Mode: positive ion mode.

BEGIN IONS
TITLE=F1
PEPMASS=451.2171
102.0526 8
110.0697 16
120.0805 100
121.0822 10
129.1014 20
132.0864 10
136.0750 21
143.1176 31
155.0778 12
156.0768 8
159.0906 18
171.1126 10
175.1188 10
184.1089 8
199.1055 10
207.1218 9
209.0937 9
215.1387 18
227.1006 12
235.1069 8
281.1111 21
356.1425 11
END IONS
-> Likely formula C21H30N4O7 ([M+H]+, ion C21H31N4O7+). A better scan would help confirm this. Confidence 0.75. Elutes at 3.9 min.
Peaks: 136.0750: C8H10NO+; 143.1176: C7H15N2O+; 156.0768: C6H10N3O2+; 159.0906: C10H11N2+; 171.1126: C8H15N2O2+; 175.1188: C6H15N4O2+; 207.1218: C9H19O5+; 215.1387: C10H19N2O3+; 227.1006: C10H15N2O4+; 235.1069: C12H15N2O3+; 281.1111: C13H17N2O5+; 356.1425: C15H22N3O7+ (loss of C6H9N)

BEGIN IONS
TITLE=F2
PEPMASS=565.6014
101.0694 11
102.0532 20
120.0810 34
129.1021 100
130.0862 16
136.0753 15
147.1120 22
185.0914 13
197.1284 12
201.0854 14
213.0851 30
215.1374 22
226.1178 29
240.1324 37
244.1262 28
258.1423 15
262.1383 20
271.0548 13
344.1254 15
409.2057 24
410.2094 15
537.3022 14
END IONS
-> By mass alone: 147.1120 C6H15N2O2+, 136.0753 C8H10NO+, 130.0862 C6H12NO2+. No formula scored well. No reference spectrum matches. Elutes at 3.9 min.

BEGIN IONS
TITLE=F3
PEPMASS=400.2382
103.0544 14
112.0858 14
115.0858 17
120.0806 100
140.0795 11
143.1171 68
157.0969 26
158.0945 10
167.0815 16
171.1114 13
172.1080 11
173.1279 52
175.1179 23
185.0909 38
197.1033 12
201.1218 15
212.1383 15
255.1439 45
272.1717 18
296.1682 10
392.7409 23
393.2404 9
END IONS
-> By mass alone: 173.1279 C8H17N2O2+, 157.0969 C7H13N2O2+, 143.1171 C7H15N2O+, 115.0858 C5H11N2O+, 112.0858 C5H10N3+, 103.0544 C8H7+. No formula scored well. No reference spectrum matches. Elutes at 3.9 min.

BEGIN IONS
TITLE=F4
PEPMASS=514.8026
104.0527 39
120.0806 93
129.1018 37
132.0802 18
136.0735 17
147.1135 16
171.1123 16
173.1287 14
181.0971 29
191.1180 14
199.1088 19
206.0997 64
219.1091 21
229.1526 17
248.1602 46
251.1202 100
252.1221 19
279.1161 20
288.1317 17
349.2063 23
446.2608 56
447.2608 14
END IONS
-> By mass alone: 171.1123 C8H15N2O2+, 132.0802 C9H10N+. No formula scored well. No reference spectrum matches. Elutes at 4.0 min.

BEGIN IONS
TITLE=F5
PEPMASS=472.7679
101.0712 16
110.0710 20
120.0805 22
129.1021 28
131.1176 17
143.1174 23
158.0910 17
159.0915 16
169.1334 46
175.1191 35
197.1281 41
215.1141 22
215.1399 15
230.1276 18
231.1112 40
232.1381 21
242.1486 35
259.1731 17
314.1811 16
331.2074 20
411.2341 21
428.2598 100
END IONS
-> By mass alone: 169.1334 C9H17N2O+, 159.0915 C10H11N2+, 143.1174 C7H15N2O+, 131.1176 C6H15N2O+, 110.0710 C5H8N3+. No formula scored well. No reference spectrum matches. Elutes at 4.0 min.

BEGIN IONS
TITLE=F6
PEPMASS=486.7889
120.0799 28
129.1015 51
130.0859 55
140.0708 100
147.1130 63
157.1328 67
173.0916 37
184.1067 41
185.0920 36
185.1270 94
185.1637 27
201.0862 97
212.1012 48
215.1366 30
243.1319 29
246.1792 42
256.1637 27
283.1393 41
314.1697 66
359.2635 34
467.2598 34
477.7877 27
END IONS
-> By mass alone: 173.0916 C7H13N2O3+, 157.1328 C8H17N2O+, 130.0859 C6H12NO2+. No formula scored well. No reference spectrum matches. Elutes at 4.0 min.

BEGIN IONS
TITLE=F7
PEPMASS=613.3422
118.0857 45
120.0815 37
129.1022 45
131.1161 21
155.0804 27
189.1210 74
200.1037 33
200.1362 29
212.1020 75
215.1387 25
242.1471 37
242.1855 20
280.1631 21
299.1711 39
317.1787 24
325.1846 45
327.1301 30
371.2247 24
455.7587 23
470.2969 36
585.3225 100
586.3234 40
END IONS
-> By mass alone: 118.0857 C5H12NO2+. No formula scored well. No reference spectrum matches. Elutes at 4.0 min.

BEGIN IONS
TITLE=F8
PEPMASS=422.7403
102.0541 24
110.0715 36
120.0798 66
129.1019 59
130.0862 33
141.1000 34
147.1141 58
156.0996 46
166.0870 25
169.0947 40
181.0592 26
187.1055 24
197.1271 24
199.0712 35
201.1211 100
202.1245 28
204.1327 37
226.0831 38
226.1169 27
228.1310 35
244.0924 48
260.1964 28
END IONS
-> By mass alone: 130.0862 C6H12NO2+, 102.0541 C4H8NO2+. No formula scored well. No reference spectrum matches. Elutes at 4.1 min.

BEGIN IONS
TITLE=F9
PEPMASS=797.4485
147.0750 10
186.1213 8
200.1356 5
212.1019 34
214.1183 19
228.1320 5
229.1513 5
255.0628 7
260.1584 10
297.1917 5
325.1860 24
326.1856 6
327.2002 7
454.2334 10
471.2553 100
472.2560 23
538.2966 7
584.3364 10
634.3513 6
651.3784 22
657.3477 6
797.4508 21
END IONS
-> Ion formula probably C35H61N10O11+. Confidence 0.75. Elutes at 4.1 min.
Peaks: 147.0750: C5H11N2O3+; 212.1019: C9H14N3O3+; 214.1183: C9H16N3O3+; 260.1584: C11H22N3O4+; 297.1917: C14H25N4O3+; 326.1856: C19H24N3O2+; 584.3364: C26H46N7O8+; 651.3784: C30H51N8O8+; 797.4508: C35H61N10O11+ (precursor)

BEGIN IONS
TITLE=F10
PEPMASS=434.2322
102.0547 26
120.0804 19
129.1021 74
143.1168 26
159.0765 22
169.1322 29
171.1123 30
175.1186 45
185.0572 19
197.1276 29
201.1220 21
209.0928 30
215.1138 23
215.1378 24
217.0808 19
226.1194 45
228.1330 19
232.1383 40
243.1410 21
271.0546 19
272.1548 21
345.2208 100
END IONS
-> By mass alone: 171.1123 C8H15N2O2+, 102.0547 C4H8NO2+. No formula scored well. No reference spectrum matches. Elutes at 4.1 min.

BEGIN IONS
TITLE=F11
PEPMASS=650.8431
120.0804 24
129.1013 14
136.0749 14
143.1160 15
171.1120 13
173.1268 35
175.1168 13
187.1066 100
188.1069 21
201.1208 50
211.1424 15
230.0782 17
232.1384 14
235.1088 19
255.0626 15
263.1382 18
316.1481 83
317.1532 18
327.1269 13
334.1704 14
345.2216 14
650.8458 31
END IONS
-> By mass alone: 171.1120 C8H15N2O2+, 136.0749 C8H10NO+. No formula scored well. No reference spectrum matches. Elutes at 4.1 min.

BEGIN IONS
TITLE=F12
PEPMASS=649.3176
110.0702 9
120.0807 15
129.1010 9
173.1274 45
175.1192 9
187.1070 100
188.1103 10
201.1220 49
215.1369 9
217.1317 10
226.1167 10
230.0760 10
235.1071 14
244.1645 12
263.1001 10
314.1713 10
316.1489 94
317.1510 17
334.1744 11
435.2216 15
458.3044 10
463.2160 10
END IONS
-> Likely formula C30H44N6O10 ([M+H]+, ion C30H45N6O10+). Class: Polypeptides. Confidence 0.86. Elutes at 4.1 min.
Ranked candidates for C30H44N6O10 [M+H]+: 17% CC(C)CC(NC(=O)C(N)CO)C(=O)NC(CC(=O)O)C(=O)NC(Cc1ccccc1)C(=O)N1CCCC1C(=O)NC(C)C(=O)O (in silico); 83% not listed
Peaks: 110.0702: C5H8N3+; 173.1274: C8H17N2O2+; 187.1070: C8H15N2O3+; 201.1220: C9H17N2O3+; 217.1317: C13H17N2O+; 226.1167: C10H16N3O3+; 230.0760: C8H12N3O5+; 235.1071: C12H15N2O3+; 244.1645: C11H22N3O3+; 263.1001: C11H13N5O3+•; 316.1489: C13H22N3O6+; 334.1744: C17H24N3O4+; 463.2160: C22H31N4O7+

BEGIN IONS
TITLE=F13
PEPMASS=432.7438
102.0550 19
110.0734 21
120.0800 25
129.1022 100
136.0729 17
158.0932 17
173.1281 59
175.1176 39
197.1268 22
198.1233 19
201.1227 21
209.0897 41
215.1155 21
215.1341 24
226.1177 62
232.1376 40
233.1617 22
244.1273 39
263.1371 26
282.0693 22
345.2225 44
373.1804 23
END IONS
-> By mass alone: 173.1281 C8H17N2O2+, 102.0550 C4H8NO2+. No formula scored well. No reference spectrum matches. Elutes at 4.2 min.

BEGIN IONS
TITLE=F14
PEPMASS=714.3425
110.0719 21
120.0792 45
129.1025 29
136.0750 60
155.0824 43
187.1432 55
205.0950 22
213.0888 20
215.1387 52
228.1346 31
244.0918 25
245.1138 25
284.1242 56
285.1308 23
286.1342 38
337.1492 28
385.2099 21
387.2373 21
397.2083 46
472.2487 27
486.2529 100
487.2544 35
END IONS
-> By mass alone: 136.0750 C8H10NO+. No formula scored well. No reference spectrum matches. Elutes at 4.2 min.

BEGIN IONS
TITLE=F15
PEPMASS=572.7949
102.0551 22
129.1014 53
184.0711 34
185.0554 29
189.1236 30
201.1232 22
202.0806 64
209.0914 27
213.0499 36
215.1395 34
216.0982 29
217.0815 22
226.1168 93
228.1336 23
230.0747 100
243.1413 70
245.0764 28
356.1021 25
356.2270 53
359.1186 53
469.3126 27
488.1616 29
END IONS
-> By mass alone: 102.0551 C4H8NO2+. No formula scored well. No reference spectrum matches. Elutes at 4.2 min.

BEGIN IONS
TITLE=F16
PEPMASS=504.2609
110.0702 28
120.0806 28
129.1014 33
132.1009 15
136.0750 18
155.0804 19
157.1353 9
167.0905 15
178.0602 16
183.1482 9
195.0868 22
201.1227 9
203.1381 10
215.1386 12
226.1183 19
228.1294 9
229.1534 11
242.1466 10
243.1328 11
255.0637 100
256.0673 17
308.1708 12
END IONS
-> Ion formula probably C24H42NO8S+. This spectrum alone may not be enough to confirm it. Confidence 0.52. Elutes at 4.2 min.
Peaks: 167.0905: C6H15O5+; 226.1183: C12H18O4+•; 255.0637: C15H11O4+

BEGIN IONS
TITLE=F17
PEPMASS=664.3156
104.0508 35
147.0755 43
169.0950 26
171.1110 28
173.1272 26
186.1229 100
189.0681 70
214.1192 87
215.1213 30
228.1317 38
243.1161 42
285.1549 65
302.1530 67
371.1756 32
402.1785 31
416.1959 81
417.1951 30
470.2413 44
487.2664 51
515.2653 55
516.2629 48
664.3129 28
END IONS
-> Ion formula probably C27H50N7O8S2+. Confidence 0.55. Elutes at 4.3 min.
Peaks: 147.0755: C5H11N2O3+; 169.0950: C6H11N5O+•; 173.1272: C8H17N2O2+; 186.1229: C8H16N3O2+; 228.1317: C8H16N6O2+•; 285.1549: C12H21N4O4+; 371.1756: C13H31N4O4S2+; 402.1785: C16H28N5O5S+; 470.2413: C21H36N5O5S+; 664.3129: C27H50N7O8S2+ (precursor)

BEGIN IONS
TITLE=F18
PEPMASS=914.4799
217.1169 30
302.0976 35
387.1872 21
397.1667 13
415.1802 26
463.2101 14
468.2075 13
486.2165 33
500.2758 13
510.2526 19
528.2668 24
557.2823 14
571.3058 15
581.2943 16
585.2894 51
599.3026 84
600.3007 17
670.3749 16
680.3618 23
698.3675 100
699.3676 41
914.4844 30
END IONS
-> Ion formula probably C40H68N9O15+. Confidence 0.62. Elutes at 4.3 min.
Peaks: 217.1169: C9H17N2O4+; 699.3676: C34H55N2O13+; 914.4844: C40H68N9O15+ (precursor)

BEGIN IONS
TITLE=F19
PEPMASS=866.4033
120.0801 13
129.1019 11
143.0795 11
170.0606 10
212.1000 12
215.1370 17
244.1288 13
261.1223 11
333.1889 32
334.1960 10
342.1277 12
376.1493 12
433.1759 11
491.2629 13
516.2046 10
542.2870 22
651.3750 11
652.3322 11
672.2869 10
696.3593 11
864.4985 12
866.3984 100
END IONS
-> No formula scored well. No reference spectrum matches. Elutes at 4.3 min.

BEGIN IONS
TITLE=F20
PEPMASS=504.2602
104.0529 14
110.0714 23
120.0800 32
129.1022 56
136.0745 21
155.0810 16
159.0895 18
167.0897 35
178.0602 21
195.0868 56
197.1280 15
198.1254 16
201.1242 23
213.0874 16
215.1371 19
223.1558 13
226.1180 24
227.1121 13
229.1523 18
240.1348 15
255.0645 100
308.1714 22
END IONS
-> By mass alone: 155.0810 C7H11N2O2+. No formula scored well. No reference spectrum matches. Elutes at 4.3 min.

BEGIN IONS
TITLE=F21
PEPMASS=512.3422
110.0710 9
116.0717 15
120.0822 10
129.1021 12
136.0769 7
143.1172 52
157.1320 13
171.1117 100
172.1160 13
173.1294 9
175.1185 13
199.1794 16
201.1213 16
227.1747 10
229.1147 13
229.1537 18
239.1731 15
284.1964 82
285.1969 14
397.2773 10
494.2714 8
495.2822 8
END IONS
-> Likely formula C25H45N5O6 ([M+H]+, ion C25H46N5O6+). Confidence 0.86. Elutes at 4.3 min.
Peaks: 110.0710: C5H8N3+; 143.1172: C7H15N2O+; 157.1320: C8H17N2O+; 171.1117: C8H15N2O2+; 175.1185: C6H15N4O2+; 199.1794: C11H23N2O+; 227.1747: C12H23N2O2+; 229.1537: C11H21N2O3+; 239.1731: C11H21N5O+•; 284.1964: C14H26N3O3+

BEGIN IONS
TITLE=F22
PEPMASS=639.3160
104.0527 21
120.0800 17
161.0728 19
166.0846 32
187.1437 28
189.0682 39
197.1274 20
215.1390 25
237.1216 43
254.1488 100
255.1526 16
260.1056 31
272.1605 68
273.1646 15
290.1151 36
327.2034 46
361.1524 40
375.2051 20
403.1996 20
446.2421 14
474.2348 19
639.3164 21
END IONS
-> Likely formula C29H46N6O8S ([M+H]+, ion C29H47N6O8S+). Class: Carboxylic acids and derivatives. Confidence 0.87. Elutes at 4.3 min.
Peaks: 104.0527: C4H10NS+; 161.0728: C6H13N2OS+; 166.0846: C9H12NO2+; 187.1437: C9H19N2O2+; 197.1274: C10H17N2O2+; 215.1390: C10H19N2O3+; 237.1216: C12H17N2O3+; 254.1488: C12H20N3O3+; 290.1151: C11H20N3O4S+; 361.1524: C14H25N4O5S+; 375.2051: C16H31N4O4S+; 403.1996: C17H31N4O5S+; 639.3164: C29H47N6O8S+ (precursor)

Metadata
Organism: Mus musculus
Instrument: maXis
Preparation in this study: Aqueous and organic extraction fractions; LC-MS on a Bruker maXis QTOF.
Extract: aqueous
Dataset: Mouse dataset
Tags: Mouse
